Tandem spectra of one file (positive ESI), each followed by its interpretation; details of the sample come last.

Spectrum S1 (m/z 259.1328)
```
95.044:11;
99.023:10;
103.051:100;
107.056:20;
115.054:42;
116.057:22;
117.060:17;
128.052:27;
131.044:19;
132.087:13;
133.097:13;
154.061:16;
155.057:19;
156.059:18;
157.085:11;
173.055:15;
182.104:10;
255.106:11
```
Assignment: Small ions: 115.054 C9H7+. Eluted at 10.6 min.

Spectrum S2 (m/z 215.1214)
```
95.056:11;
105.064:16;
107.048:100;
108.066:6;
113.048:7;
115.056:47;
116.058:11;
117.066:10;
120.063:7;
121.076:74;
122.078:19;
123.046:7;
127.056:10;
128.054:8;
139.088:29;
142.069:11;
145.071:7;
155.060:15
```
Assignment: Candidate ion formulas, none certain: C10H19N2OS+, score 0.11. Eluted at 10.7 min.

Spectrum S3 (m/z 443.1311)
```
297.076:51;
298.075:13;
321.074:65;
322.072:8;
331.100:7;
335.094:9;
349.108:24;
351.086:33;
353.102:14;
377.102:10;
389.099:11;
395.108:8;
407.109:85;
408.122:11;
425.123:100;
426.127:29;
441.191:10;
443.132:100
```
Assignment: Precursor loses 2 H2O to 407.109, 3 H2O to 389.099. Eluted at 10.7 min.

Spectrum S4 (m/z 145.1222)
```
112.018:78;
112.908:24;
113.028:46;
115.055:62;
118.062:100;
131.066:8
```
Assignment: Ion C8H17O2+, likely [M+H]+ of C8H16O2; structure open. Some main peaks are unassigned, so the spectrum may be mixed. Eluted at 10.8 min.

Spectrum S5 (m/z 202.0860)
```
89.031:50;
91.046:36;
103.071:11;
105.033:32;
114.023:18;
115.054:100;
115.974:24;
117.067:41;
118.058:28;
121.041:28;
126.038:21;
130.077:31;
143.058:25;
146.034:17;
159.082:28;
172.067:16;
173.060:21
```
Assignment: Peaks explained: 173.060 C11H9O2+, 115.054 C9H7+, 105.033 C7H5O+. Ion formula probably C12H12NO2+. Some main peaks are unassigned, so the spectrum may be mixed. Eluted at 10.9 min.

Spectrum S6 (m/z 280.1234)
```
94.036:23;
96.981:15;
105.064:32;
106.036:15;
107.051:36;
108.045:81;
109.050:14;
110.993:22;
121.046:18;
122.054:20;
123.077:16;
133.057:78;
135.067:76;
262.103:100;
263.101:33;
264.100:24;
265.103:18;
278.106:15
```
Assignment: Small ions: 105.064 C3H9N2O2+. Eluted at 10.9 min.

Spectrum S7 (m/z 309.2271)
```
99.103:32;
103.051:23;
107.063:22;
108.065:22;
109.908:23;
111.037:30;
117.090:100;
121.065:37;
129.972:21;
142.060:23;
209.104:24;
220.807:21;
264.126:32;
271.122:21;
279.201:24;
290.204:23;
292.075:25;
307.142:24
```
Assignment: Small ions: 108.065 C3H10NO3+. Eluted at 10.9 min.

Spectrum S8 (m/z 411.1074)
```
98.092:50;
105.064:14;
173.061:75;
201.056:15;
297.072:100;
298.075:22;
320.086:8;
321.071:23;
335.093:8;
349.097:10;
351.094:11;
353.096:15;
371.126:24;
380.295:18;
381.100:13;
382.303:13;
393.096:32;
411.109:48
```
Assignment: Precursor loses H2O to 393.096. Small ions: 105.064 C3H9N2O2+. Eluted at 11.0 min.

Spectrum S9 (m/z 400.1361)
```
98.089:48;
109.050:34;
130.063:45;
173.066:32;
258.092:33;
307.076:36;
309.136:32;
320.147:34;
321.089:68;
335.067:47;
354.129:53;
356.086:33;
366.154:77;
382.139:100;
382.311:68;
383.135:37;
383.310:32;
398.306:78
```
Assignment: Precursor loses CH2O2 to 354.129. Eluted at 11.0 min.

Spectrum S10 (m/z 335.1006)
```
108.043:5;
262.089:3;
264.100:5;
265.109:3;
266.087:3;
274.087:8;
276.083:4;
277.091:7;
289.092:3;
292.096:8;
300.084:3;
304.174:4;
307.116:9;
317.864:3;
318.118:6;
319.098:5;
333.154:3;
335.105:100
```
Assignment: Precursor loses CH2O2 to 289.092. Eluted at 11.1 min.

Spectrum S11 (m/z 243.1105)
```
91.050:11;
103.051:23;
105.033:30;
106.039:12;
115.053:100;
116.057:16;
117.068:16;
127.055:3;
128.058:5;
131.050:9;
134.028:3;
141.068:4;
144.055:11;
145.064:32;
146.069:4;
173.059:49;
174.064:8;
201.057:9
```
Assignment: Candidate ion formulas, none certain: C14H15N2O2+, score 0.18. Eluted at 11.2 min.

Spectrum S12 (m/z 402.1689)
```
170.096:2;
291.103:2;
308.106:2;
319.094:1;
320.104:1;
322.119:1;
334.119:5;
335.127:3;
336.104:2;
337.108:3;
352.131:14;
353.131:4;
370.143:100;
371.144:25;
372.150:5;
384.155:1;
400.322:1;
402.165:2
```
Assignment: Precursor loses CH4O to 370.143. Candidate ion formulas, none certain: C17H28N3O6S+, score 0.22. Eluted at 11.3 min.

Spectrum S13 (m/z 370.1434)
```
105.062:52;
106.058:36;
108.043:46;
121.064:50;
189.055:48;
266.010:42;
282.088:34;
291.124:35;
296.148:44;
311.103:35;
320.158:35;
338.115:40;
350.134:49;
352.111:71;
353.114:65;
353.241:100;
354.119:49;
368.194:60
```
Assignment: Precursor loses NH3 to 353.114, HF to 350.134, CH4O to 338.115. Eluted at 11.3 min.

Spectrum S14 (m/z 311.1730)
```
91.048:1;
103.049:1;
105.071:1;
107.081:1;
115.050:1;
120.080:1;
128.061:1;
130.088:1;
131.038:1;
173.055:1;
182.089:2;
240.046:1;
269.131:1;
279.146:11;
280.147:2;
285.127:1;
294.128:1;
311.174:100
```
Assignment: Precursor loses CH4O to 279.146. Candidate ion formulas, none certain: C19H23N2O2+, score 0.11. Eluted at 11.4 min.

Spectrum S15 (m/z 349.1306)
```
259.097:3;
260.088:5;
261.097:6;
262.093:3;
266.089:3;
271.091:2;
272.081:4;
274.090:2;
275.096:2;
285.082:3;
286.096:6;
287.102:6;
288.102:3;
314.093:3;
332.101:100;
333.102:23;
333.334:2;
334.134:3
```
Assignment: Precursor loses NH3 to 332.101. Candidate ion formulas, none certain: C16H21N4O3S+, score 0.25. Eluted at 11.4 min.

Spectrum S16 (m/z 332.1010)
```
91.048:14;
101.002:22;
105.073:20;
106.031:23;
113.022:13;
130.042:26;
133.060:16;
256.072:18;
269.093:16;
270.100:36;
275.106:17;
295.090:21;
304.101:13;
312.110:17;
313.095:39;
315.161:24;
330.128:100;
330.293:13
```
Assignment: Unassigned. Eluted at 11.4 min.

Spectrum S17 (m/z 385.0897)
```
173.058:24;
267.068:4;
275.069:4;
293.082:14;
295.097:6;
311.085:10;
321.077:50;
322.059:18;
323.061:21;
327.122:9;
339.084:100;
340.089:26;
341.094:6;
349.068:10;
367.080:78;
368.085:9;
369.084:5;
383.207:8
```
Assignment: Precursor loses H2O to 367.080, CH2O2 to 339.084. Fragment formulas: 367.080 C20H15O7+, 339.084 C19H15O6+, 321.077 C19H13O5+, 173.058 C11H9O2+. Ion formula probably C20H17O8+. Confidence 0.57. Eluted at 11.4 min.

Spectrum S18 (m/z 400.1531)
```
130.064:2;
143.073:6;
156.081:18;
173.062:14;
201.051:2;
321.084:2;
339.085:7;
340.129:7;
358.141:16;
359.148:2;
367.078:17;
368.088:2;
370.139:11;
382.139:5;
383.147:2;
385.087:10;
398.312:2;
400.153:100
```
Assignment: Precursor loses H2O to 382.139, CH2O to 370.139, C2H2O to 358.141, C2H4O2 to 340.129. Eluted at 11.5 min.

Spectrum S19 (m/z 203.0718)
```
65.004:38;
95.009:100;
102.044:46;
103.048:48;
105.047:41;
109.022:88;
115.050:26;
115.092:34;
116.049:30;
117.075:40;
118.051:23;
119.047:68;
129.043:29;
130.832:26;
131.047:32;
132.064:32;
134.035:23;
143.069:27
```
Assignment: Small ions: 103.048 C3H7N2O2+. Eluted at 11.5 min.

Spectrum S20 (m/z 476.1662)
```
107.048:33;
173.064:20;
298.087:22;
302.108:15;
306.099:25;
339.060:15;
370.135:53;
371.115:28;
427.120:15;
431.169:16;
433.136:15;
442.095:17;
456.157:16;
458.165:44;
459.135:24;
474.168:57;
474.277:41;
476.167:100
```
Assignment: Precursor loses NH3 to 459.135, HF to 456.157. Eluted at 11.5 min.

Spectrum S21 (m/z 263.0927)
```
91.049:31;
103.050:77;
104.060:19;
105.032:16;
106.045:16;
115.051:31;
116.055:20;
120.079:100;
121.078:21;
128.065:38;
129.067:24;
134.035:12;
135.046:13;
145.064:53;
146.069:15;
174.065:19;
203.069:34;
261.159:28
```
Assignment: Precursor loses C2H4O2 to 203.069. Main product ions: 203.069 C12H11O3+, 145.064 C10H9O+. Ion formula probably C14H15O5+. Some main peaks are unassigned, so the spectrum may be mixed. Eluted at 11.5 min.

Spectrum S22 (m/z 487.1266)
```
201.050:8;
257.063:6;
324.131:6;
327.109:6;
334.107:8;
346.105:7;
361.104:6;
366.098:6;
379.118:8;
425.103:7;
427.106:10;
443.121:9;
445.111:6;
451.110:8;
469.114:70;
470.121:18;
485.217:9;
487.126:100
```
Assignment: Precursor loses H2O to 469.114, C2H4O2 to 427.106. Eluted at 11.6 min.

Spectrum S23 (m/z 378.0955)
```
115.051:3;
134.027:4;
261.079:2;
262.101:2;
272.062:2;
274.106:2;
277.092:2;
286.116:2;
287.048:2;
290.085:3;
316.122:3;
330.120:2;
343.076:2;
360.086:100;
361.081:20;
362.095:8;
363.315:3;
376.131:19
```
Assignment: Candidate ion formulas, none certain: C13H20N3O8S+, score 0.09. Eluted at 11.6 min.

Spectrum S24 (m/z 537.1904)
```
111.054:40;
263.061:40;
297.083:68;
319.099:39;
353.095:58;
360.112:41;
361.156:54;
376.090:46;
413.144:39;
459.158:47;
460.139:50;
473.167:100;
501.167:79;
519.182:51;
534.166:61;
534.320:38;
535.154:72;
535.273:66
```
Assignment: Precursor loses 2 H2O to 501.167, C6H8O6 to 361.156. Eluted at 11.6 min.

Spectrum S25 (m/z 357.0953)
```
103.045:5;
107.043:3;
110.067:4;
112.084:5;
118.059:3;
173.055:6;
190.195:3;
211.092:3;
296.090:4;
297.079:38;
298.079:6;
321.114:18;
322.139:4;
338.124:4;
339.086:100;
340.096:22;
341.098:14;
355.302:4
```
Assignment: Precursor loses H2O to 339.086, HCl to 321.114. Eluted at 11.7 min.

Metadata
Source: Bacteria (unidentified marine isolate)
Instrument: micrOTOF-Q II
Preparation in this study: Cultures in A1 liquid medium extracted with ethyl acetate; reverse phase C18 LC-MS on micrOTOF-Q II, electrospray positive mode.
This injection: insecticidal activity class: B; material: bacterial culture extract; method: C18 reverse phase, ESI positive, micrOTOF-Q II; medium: A1 liquid medium; extract: ethyl acetate
Project: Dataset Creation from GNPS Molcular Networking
Tags: Marine, Bacteria
Repository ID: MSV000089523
